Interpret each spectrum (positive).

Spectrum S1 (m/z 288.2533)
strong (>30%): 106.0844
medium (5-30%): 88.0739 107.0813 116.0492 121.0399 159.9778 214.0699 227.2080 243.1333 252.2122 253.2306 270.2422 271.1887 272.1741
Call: Ion formula C16H34NO3+; adduct and structure open. Much of the strong signal is not assigned to this ion. It comes off at 303 s.

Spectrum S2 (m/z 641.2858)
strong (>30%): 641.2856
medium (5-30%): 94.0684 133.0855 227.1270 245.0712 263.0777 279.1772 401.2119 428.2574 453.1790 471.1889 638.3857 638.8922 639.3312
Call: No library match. No formula scored well. It comes off at 303 s.

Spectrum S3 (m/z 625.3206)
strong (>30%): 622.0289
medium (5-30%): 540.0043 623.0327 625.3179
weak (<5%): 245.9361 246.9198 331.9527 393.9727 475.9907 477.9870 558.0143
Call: Ion formula probably C30H50NaO12+. Another ion of the same compound would help confirm this. Much of the strong signal is not assigned to this ion. It comes off at 304 s.

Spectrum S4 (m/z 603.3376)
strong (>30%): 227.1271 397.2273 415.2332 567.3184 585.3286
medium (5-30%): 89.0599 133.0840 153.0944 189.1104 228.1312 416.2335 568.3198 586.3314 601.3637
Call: Ion formula probably C30H51O12+. Another ion of the same compound would help confirm this. Estimated probability 0.88. It comes off at 305 s.
Peak assignments: 89.0599 = C4H9O2+ | 227.1271 = C12H19O4+ | 415.2332 = C21H35O8+ | 585.3286 = C30H49O11+ (loss of H2O)

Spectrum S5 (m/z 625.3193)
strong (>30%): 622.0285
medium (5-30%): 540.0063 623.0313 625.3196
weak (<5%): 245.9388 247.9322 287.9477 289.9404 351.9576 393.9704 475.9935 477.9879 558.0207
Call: Ion formula probably C30H50NaO12+. Another ion of the same compound would help confirm this. Much of the strong signal is not assigned to this ion. It comes off at 305 s.

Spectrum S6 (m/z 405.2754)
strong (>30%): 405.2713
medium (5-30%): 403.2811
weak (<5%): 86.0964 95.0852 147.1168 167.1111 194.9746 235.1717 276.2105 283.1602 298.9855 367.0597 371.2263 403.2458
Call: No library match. No formula scored well. By mass alone: 147.1168 C11H15+, 95.0852 C7H11+, 86.0964 C5H12N+. It comes off at 307 s.

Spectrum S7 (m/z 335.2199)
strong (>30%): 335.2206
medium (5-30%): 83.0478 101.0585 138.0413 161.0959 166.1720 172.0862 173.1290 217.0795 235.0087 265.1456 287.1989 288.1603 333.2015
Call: Ion formula probably C18H32NaO4+. This scan alone may not settle the call. It comes off at 307 s.

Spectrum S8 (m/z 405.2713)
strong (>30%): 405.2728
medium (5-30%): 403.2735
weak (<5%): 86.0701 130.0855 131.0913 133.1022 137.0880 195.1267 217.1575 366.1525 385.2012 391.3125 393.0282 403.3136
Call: Ion formula probably C21H38N2NaO4+. Another ion of the same compound would help confirm this. It comes off at 307 s.

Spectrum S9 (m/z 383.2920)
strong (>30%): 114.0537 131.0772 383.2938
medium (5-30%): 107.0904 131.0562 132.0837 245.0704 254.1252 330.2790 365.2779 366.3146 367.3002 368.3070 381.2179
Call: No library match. No formula scored well. It comes off at 307 s.

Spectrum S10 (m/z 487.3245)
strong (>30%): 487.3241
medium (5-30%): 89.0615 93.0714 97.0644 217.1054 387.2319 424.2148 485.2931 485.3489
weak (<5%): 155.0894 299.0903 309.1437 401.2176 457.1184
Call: Ion formula C24H48NaO8+; adduct and structure open. Another ion of the same compound would help confirm this. It comes off at 308 s.

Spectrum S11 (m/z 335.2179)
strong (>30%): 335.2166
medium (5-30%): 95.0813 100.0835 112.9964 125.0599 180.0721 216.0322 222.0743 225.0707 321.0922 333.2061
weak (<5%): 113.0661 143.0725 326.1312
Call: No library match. No formula scored well. By mass alone: 125.0599 C7H9O2+. It comes off at 309 s.

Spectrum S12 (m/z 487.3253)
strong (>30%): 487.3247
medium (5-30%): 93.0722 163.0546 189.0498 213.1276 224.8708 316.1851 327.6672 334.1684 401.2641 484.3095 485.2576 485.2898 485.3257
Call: Ion formula probably C24H48NaO8+. Another ion of the same compound would help confirm this. It comes off at 309 s.

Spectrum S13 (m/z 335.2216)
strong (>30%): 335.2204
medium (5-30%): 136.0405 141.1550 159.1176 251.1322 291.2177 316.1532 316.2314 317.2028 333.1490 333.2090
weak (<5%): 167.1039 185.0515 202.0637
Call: Ion formula probably C20H31O4+. This scan alone may not settle the call. It comes off at 310 s.

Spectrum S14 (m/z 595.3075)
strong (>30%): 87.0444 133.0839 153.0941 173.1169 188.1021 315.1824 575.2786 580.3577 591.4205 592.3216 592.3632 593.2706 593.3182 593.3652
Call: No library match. No formula scored well. By mass alone: 173.1169 C9H17O3+, 87.0444 C4H7O2+. It comes off at 311 s.

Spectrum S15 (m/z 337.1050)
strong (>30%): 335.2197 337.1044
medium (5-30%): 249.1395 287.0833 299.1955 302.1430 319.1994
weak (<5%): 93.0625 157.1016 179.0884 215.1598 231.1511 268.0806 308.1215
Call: Ion formula probably C18H18NaO5+. This scan alone may not settle the call. It comes off at 313 s.
